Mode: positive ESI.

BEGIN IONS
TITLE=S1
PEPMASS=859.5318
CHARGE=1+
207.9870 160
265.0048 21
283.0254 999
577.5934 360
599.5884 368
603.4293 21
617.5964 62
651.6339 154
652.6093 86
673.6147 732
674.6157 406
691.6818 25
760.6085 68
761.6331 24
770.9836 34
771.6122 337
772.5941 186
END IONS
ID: Probably PI 34:1, C43H81O13P, as [M+Na]+. Retention time: 1026 s.

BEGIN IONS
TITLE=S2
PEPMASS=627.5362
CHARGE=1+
91.0544 208 C7H7+
93.0701 168 C7H9+
95.0857 443 C7H11+
97.0651 44 C6H9O+
97.1014 142 C7H13+
105.0701 182 C8H9+
107.0857 111 C8H11+
109.1014 215 C8H13+
111.1171 74 C8H15+
117.0701 86 C9H9+
119.0858 250 C9H11+
121.1014 132 C9H13+
123.0807 50 C8H11O+
123.1172 125 C9H15+
129.0704 34
131.0858 84 C10H11+
133.1015 186 C10H13+
135.1171 50 C10H15+
137.1328 59 C10H17+
143.0865 33
145.1016 61 C11H13+
147.1172 86 C11H15+
157.1014 55 C12H13+
159.1175 37
161.1331 57 C12H17+
171.1173 66 C13H15+
175.1486 53 C13H19+
185.1329 36
203.1799 233 C15H23+
267.2690 88 C18H35O+
269.2268 58 C20H29+
285.2790 32
339.2901 49 C21H39O3+
341.3058 999 C21H41O3+
395.3162 105 C24H43O4+
627.5363 490 C41H71O4+ (precursor)
END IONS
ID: Ion formula probably C41H71O4+. Retention time: 1029 s.

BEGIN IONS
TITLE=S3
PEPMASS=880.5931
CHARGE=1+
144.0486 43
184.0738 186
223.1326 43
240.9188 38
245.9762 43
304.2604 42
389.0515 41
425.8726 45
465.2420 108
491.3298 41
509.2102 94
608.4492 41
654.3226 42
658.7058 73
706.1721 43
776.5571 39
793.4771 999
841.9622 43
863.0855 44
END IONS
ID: Ion formula probably C45H87NO13P+. This scan alone may not settle the call. Retention time: 1030 s.

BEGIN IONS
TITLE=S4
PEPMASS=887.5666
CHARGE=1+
269.3331 28
283.0157 307
283.9921 71
284.9831 66
341.3727 79
343.2977 55 C22H40NaO+
603.4387 37
604.5418 81
605.5110 85
625.6476 39
626.7051 134
627.5753 999 C42H75O3+
645.5651 21
869.5048 31
END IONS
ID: Ion formula probably C52H80NaO10+. Estimated probability 0.61. Retention time: 1032 s.

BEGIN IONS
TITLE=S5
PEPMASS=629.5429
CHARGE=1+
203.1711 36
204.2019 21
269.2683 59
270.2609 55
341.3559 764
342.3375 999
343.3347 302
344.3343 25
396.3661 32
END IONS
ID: Ion formula probably C41H71O4+. What was isolated is the M+2 isotope of that ion. Retention time: 1038 s.

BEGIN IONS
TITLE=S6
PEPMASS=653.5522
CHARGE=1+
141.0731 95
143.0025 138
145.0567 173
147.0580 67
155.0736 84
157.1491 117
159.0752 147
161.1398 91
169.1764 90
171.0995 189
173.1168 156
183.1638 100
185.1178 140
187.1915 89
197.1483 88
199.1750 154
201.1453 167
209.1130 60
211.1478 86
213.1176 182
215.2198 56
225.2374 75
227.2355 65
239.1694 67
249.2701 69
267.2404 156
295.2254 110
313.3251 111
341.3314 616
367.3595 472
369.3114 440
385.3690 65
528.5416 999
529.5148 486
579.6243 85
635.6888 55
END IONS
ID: Ion formula C43H73O4+; adduct and structure open. This scan alone may not settle the call. Much of the strong signal is not assigned to this ion. Retention time: 1047 s.

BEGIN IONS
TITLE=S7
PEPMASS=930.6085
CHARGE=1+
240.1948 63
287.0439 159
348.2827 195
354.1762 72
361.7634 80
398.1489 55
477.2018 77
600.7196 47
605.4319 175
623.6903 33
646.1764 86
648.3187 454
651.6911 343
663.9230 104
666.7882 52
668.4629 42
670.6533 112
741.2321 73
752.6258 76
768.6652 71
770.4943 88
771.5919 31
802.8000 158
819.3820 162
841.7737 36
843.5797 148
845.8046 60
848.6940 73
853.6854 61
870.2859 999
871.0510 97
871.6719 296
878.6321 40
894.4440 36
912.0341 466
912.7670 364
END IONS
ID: Ion formula probably C49H89NO13P+. Retention time: 1050 s.

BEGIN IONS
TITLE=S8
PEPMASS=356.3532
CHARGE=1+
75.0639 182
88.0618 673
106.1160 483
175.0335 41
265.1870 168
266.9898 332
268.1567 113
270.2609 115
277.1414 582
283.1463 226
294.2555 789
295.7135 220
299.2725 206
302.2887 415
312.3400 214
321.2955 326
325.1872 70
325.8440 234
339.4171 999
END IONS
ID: Ion formula probably C22H46NO2+. Much of the strong signal is not assigned to this ion. Retention time: 1050 s.

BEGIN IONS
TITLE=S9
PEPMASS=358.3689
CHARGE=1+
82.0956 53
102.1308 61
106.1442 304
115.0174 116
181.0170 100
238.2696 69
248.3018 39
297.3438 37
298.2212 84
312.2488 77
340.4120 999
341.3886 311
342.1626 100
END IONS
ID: Ion formula probably C22H48NO2+. This scan alone may not settle the call. Much of the strong signal is not assigned to this ion. Retention time: 1051 s.

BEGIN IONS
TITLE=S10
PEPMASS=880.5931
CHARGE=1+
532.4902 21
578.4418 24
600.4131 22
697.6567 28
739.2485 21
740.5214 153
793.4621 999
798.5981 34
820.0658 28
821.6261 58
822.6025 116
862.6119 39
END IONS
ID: Ion formula probably C45H87NO13P+. Much of the strong signal is not assigned to this ion. Retention time: 1058 s.

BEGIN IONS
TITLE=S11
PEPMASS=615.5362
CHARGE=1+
91.0542 55 C7H7+
93.0700 301 C7H9+
95.0857 428 C7H11+
97.0649 72 C6H9O+
97.1013 175 C7H13+
105.0699 56 C8H9+
107.0857 260 C8H11+
109.1014 284 C8H13+
111.1170 73 C8H15+
117.0697 31
119.0858 69 C9H11+
121.1015 230 C9H13+
123.0808 32
123.1170 132 C9H15+
131.0857 68 C10H11+
133.1013 41 C10H13+
135.1172 145 C10H15+
137.0964 24
137.1326 46 C10H17+
145.1012 43 C11H13+
147.1176 30
149.1331 60 C11H17+
151.1486 31
159.1174 74 C12H15+
173.1331 38
179.1800 22
191.1798 200 C14H23+
205.1953 35
249.2580 24
257.2274 84 C19H29+
267.2692 84 C18H35O+
285.2798 33
327.2906 157 C20H39O3+
341.3057 999 C21H41O3+
395.3162 97 C24H43O4+
615.5361 445 C40H71O4+ (precursor)
END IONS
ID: Ion formula probably C40H71O4+. Estimated probability 0.87. Retention time: 1065 s.

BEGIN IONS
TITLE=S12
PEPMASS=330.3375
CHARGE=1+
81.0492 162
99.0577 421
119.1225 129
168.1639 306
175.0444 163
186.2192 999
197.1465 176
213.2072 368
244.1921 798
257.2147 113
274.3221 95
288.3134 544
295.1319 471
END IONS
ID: Ion formula probably C20H44NO2+. Much of the strong signal is not assigned to this ion. Retention time: 1073 s.

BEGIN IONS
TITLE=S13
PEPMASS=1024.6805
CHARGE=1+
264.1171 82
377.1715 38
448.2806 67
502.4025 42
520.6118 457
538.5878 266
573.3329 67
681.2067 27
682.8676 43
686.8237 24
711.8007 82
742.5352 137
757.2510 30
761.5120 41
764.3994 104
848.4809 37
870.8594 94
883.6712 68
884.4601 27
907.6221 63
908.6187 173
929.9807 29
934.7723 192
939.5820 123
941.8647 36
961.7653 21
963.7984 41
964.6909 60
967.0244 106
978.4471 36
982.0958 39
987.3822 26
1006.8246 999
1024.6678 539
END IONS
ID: Ion formula probably C52H98NO18+. This scan alone may not settle the call. Much of the strong signal is not assigned to this ion. Retention time: 1074 s.

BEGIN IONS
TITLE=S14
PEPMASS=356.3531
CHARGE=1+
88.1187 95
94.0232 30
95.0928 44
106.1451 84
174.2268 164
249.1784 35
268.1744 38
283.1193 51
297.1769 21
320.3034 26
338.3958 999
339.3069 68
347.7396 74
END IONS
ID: Ion formula C22H46NO2+; adduct and structure open. Much of the strong signal is not assigned to this ion. Retention time: 1078 s.

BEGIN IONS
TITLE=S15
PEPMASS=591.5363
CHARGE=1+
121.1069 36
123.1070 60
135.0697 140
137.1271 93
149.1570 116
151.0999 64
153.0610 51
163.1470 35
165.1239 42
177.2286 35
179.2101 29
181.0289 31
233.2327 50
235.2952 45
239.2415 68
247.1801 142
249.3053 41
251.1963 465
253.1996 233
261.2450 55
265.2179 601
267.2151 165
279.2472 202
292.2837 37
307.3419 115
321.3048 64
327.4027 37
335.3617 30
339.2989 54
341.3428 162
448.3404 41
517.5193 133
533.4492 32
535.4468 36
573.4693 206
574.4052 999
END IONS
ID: Ion formula probably C38H71O4+. Much of the strong signal is not assigned to this ion. Retention time: 1084 s.

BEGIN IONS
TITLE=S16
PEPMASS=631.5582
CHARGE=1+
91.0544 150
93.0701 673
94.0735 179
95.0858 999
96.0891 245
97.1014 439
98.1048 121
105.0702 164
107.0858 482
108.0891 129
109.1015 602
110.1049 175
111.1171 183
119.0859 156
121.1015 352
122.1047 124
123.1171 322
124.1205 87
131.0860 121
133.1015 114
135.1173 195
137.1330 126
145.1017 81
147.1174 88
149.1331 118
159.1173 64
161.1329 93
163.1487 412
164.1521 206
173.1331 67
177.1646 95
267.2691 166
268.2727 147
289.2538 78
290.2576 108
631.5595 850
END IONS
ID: By mass alone: 173.1331 C13H17+, 163.1487 C12H19+, 161.1329 C12H17+, 159.1173 C12H15+, 149.1331 C11H17+, 147.1174 C11H15+, 145.1017 C11H13+, 137.1330 C10H17+, 135.1173 C10H15+, 133.1015 C10H13+, 131.0860 C10H11+, 123.1171 C9H15+, 121.1015 C9H13+, 119.0859 C9H11+, 111.1171 C8H15+, 109.1015 C8H13+, 107.0858 C8H11+, 105.0702 C8H9+, 97.1014 C7H13+, 95.0858 C7H11+, 93.0701 C7H9+, 91.0544 C7H7+. Retention time: 1086 s.

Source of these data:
Sample origin: Homo sapiens
Instrument: LTQ Orbitrap Velos
Study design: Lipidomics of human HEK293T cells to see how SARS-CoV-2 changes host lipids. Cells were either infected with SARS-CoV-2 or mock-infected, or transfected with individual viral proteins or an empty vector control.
This injection: strain: HEK293T; time: 48 h; treatment: viral protein orf6 plasmid; material: cells
Dataset: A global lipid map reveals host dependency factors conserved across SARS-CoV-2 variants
